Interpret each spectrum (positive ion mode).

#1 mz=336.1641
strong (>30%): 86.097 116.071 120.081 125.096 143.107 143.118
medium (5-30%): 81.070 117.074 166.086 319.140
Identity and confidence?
Ion formula probably C14H26NO8+. This scan alone may not settle the call. Confidence 0.74. RT 135 s.
Peaks:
m/z 81.070 C6H9+
m/z 125.096 C8H13O+
m/z 143.107 C8H15O2+
m/z 166.086 C9H12NO2+
m/z 319.140 C14H23O8+

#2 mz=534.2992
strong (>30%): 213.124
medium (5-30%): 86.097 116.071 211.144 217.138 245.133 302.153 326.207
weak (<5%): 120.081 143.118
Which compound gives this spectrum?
Small ions: 116.071 C5H10NO2+, 86.097 C5H12N+. Possible markers: 86.097 (leucine or isoleucine immonium). RT 134 s.

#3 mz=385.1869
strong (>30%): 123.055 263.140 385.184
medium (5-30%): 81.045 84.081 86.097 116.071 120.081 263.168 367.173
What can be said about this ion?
Ranked ion formulas (unconfirmed): C20H25N4O4+, score 0.65. If right, neutral C20H24N4O4, [M+H]+. Assuming C20H25N4O4+: peaks explained: 263.140 C14H19N2O3+, 123.055 C6H7N2O+, 120.081 C8H10N+, 116.071 C5H10NO2+, 86.097 C5H12N+, 84.081 C5H10N+, 81.045 C4H5N2+. RT 134 s.

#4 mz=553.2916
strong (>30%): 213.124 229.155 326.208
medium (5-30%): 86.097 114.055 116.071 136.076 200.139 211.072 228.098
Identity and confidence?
Small ions: 116.071 C5H10NO2+, 114.055 C5H8NO2+, 86.097 C5H12N+. Possible markers: 86.097 (leucine or isoleucine immonium). RT 134 s.

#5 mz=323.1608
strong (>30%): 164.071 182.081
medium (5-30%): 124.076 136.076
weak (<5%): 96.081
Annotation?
Ion formula probably C16H23N2O5+. Confidence 0.51. RT 136 s.
Peaks:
m/z 124.076 C7H10NO+
m/z 136.076 C8H10NO+
m/z 164.071 C9H10NO2+
m/z 182.081 C9H12NO3+

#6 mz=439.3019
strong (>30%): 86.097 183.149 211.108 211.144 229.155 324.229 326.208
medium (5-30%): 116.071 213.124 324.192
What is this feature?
Small ions: 116.071 C5H10NO2+, 86.097 C5H12N+. Possible markers: 86.097 (leucine or isoleucine immonium). Ranked ion formulas (unconfirmed): C20H43N2O8+, score 0.11. RT 136 s.

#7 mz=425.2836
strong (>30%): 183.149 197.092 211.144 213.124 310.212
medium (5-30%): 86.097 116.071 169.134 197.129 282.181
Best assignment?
Small ions: 116.071 C5H10NO2+, 86.097 C5H12N+. Possible markers: 86.097 (leucine or isoleucine immonium). RT 135 s.

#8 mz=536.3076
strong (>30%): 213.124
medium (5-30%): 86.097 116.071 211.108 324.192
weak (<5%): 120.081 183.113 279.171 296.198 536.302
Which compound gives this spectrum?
Ion formula probably C26H42N5O7+. Another ion of the same compound would help confirm this. Confidence 0.55. RT 134 s.
Peaks:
m/z 86.097 C5H12N+
m/z 116.071 C5H10NO2+
m/z 120.081 C8H10N+
m/z 183.113 C9H15N2O2+
m/z 211.108 C10H15N2O3+
m/z 213.124 C10H17N2O3+
m/z 296.198 C15H26N3O3+
m/z 324.192 C16H26N3O4+
m/z 536.302 precursor

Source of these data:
Species: Mus musculus
Acquired on: Q Exactive
Material: feces
Data set: IHCair BSH mouse fecal QE
Tags: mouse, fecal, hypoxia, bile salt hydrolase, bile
